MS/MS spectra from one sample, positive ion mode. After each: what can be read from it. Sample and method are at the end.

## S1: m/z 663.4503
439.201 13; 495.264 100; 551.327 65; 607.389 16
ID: Likely Tris(2,4-di-tert-butylphenyl)phosphate, CC(C)(C)c1ccc(OP(=O)(Oc2ccc(C(C)(C)C)cc2C(C)(C)C)Oc2ccc(C(C)(C)C)cc2C(C)(C)C)c(C(C)(C)C)c1 (C42H63O4P, [M+H]+). Estimated probability 0.80. Retention 4598 s.
Assigned peaks: m/z 439.201 C26H32O4P+; m/z 495.264 C30H40O4P+ loss of C12H24; m/z 551.327 C34H48O4P+ loss of C8H16; m/z 607.389 C38H56O4P+ loss of C4H8
Chance of each structure for C42H63O4P [M+H]+: Tris(2,4-di-tert-butylphenyl)phosphate, CC(C)(C)c1ccc(OP(=O)(Oc2ccc(C(C)(C)C)cc2C(C)(C)C)Oc2ccc(C(C)(C)C)cc2C(C)(C)C)c(C(C)(C)C)c1: 0.80; tris(3,5-ditert-butylphenyl) phosphate, CC(C)(C)c1cc(OP(=O)(Oc2cc(C(C)(C)C)cc(C(C)(C)C)c2)Oc2cc(C(C)(C)C)cc(C(C)(C)C)c2)cc(C(C)(C)C)c1: 0.04; not listed: 0.16

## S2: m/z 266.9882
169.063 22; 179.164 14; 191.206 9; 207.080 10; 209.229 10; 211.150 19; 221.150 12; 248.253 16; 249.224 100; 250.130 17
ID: Reads as inorganic or metal-containing ion. A better scan would help confirm this. Estimated probability 0.78. Retention 4602 s.

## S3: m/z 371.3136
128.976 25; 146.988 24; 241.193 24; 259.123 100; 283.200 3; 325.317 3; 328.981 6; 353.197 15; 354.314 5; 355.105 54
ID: Composition C22H43O4+; not identified further. A better scan would help confirm this. Some main peaks are unassigned, so the spectrum may be mixed. Retention 4603 s.

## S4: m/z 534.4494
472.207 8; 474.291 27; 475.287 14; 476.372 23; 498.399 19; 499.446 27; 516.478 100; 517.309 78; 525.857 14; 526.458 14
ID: Tentative composition C33H60NO4+. Some main peaks are unassigned, so the spectrum may be mixed. Retention 4607 s.

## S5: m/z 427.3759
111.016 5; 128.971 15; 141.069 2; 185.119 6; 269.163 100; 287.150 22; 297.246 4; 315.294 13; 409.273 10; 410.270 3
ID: Composition C26H51O4+; not identified further. A better scan would help confirm this. Some main peaks are unassigned, so the spectrum may be mixed. Retention 4610 s.

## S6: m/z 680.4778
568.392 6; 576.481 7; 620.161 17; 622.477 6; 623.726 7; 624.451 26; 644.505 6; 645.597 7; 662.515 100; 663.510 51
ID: Tentative composition C42H67NO4P+. This ion alone may not settle the call. Some main peaks are unassigned, so the spectrum may be mixed. Retention 4611 s.

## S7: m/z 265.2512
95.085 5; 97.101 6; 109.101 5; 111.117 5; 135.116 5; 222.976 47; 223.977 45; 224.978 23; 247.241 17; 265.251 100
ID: Composition C18H33O+; not identified further. Retention 4618 s.

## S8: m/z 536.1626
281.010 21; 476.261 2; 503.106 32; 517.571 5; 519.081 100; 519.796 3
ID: Reads as siloxane background ion. A better scan would help confirm this. Estimated probability 0.93. Retention 4621 s.

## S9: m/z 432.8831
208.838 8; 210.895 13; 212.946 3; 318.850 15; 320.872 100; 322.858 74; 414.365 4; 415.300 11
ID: Reads as inorganic or metal-containing ion. A better scan would help confirm this. Estimated probability 0.78. Retention 4627 s.

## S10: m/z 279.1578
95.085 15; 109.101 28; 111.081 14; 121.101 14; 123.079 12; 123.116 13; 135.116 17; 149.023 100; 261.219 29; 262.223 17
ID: Likely formula C16H22O4 ([M+H]+, ion C16H23O4+). Estimated probability 0.82. Retention 4627 s.
Assigned peaks: m/z 95.085 C7H11+ loss of C9H12O4; m/z 109.101 C8H13+ loss of C8H10O4; m/z 111.081 C7H11O+ loss of C9H12O3; m/z 121.101 C9H13+ loss of C7H10O4; m/z 123.079 C8H11O+ loss of C8H12O3; m/z 123.116 C9H15+ loss of C7H8O4; m/z 135.116 C10H15+ loss of C6H8O4; m/z 149.023 C8H5O3+ loss of C8H18O
Chance of each structure for C16H22O4 [M+H]+: Dibutyl phthalate, CCCCOC(=O)c1ccccc1C(=O)OCCCC: 0.07; Octyl hydrogen phthalate, CCCCCCCCOC(=O)c1ccccc1C(=O)O: 0.04; not listed: 0.89

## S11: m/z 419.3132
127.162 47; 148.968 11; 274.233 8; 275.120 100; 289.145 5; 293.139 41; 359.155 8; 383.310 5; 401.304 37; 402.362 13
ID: Tentative composition C26H43O4+. Some main peaks are unassigned, so the spectrum may be mixed. Retention 4631 s.

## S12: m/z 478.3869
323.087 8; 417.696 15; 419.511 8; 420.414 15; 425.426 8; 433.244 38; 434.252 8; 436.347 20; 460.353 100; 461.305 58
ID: Tentative composition C29H52NO4+. Retention 4635 s.

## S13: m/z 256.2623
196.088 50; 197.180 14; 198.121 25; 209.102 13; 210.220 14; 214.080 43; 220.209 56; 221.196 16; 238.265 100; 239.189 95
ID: Tentative composition C16H34NO+. Some main peaks are unassigned, so the spectrum may be mixed. Retention 4638 s.

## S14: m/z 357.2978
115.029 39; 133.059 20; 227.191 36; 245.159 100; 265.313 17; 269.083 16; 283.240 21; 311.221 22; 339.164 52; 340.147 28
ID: Composition C21H41O4+; not identified further. A better scan would help confirm this. Some main peaks are unassigned, so the spectrum may be mixed. Retention 4646 s.

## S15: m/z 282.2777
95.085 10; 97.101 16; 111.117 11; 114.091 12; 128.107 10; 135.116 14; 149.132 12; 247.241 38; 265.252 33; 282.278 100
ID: A weak lead: FA 18:1 amide, C18H35NO, [M+H]+. Estimated probability 0.50. Retention 4650 s.
Assigned peaks: m/z 95.085 C7H11+ loss of C11H25NO; m/z 97.101 C7H13+ loss of C11H23NO; m/z 111.117 C8H15+ loss of C10H21NO; m/z 114.091 C6H12NO+ loss of C12H24; m/z 128.107 C7H14NO+ loss of C11H22; m/z 135.116 C10H15+ loss of C8H21NO; m/z 149.132 C11H17+ loss of C7H19NO; m/z 247.241 C18H31+ loss of H2O + NH3; m/z 265.252 C18H33O+ loss of NH3; m/z 282.278 C18H36NO+ precursor

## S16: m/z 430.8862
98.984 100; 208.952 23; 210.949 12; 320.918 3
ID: Reads as inorganic or metal-containing ion. Estimated probability 0.80. Retention 4652 s.

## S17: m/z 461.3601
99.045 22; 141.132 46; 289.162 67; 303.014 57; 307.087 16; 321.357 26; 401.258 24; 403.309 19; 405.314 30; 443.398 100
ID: Tentative composition C29H49O4+. A better scan would help confirm this. Some main peaks are unassigned, so the spectrum may be mixed. Retention 4654 s.

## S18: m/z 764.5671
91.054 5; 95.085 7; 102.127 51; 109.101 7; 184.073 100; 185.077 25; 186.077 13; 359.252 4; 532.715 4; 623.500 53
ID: Small ions: 109.101 C8H13+, 102.127 C6H16N+, 95.085 C7H11+. No confident formula. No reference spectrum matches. Retention 4654 s.

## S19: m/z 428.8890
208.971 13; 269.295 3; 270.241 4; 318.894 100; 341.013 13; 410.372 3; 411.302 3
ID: Composition C9H16Cl6O4P+; not identified further. A better scan would help confirm this. Some main peaks are unassigned, so the spectrum may be mixed. Retention 4658 s.

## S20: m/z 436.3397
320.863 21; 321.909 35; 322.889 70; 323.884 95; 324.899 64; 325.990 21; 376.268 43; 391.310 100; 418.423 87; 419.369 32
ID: Tentative composition C26H46NO4+. A better scan would help confirm this. Some main peaks are unassigned, so the spectrum may be mixed. Retention 4659 s.

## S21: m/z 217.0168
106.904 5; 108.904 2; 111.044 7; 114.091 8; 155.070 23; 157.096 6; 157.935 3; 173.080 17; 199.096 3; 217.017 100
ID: Small ions: 111.044 C6H7O2+. No confident formula. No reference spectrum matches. Retention 4659 s.

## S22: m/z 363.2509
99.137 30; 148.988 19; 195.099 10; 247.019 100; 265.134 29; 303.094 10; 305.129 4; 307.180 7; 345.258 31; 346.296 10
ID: Tentative composition C22H35O4+. A better scan would help confirm this. Some main peaks are unassigned, so the spectrum may be mixed. Retention 4662 s.

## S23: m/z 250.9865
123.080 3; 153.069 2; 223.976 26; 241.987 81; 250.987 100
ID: Reads as inorganic or metal-containing ion. Estimated probability 0.80. Retention 4663 s.

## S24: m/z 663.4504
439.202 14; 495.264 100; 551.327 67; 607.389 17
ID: Likely Tris(2,4-di-tert-butylphenyl)phosphate, CC(C)(C)c1ccc(OP(=O)(Oc2ccc(C(C)(C)C)cc2C(C)(C)C)Oc2ccc(C(C)(C)C)cc2C(C)(C)C)c(C(C)(C)C)c1 (C42H63O4P, [M+H]+). Estimated probability 0.80. Retention 4665 s.
Assigned peaks: m/z 439.202 C26H32O4P+; m/z 495.264 C30H40O4P+ loss of C12H24; m/z 551.327 C34H48O4P+ loss of C8H16; m/z 607.389 C38H56O4P+ loss of C4H8
Chance of each structure for C42H63O4P [M+H]+: Tris(2,4-di-tert-butylphenyl)phosphate, CC(C)(C)c1ccc(OP(=O)(Oc2ccc(C(C)(C)C)cc2C(C)(C)C)Oc2ccc(C(C)(C)C)cc2C(C)(C)C)c(C(C)(C)C)c1: 0.80; tris(3,5-ditert-butylphenyl) phosphate, CC(C)(C)c1cc(OP(=O)(Oc2cc(C(C)(C)C)cc(C(C)(C)C)c2)Oc2cc(C(C)(C)C)cc(C(C)(C)C)c2)cc(C(C)(C)C)c1: 0.04; not listed: 0.16

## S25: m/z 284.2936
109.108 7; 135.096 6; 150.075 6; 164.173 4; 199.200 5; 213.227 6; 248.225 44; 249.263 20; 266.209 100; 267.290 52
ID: Tentative composition C18H38NO+. Retention 4668 s.

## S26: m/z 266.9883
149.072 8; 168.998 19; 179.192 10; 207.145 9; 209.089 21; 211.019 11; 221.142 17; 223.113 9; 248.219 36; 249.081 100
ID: Reads as inorganic or metal-containing ion. A better scan would help confirm this. Estimated probability 0.78. Retention 4671 s.

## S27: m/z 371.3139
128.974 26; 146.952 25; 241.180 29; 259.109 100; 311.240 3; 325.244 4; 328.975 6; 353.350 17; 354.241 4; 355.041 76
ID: Tentative composition C22H43O4+. Some main peaks are unassigned, so the spectrum may be mixed. Retention 4672 s.

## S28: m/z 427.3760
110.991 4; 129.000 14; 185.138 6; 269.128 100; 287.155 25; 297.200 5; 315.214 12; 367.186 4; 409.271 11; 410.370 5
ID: Composition C26H51O4+; not identified further. A better scan would help confirm this. Some main peaks are unassigned, so the spectrum may be mixed. Retention 4679 s.

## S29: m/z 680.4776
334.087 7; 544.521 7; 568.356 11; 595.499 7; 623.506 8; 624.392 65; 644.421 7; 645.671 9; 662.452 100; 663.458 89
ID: Tentative composition C42H67NO4P+. This ion alone may not settle the call. Retention 4682 s.

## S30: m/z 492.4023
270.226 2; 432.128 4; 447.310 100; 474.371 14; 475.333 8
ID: Tentative composition C30H54NO4+. A better scan would help confirm this. Some main peaks are unassigned, so the spectrum may be mixed. Retention 4685 s.

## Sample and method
Organism: Mus musculus
MS platform: LTQ Orbitrap Velos
Study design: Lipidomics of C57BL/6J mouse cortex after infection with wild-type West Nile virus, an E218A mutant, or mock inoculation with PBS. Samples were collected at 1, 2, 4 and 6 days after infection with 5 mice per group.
Sample: method: LC-MS/MS lipidomics, positive mode, C18 150 mm; material: brain cortex; strain: C57BL/6J; treatment: West Nile virus E218A mutant; time: 1 days; extract: MPLEx chloroform/methanol, lipid phase
Data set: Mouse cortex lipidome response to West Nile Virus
Tags: omics, lipidomics, WNV
Accession: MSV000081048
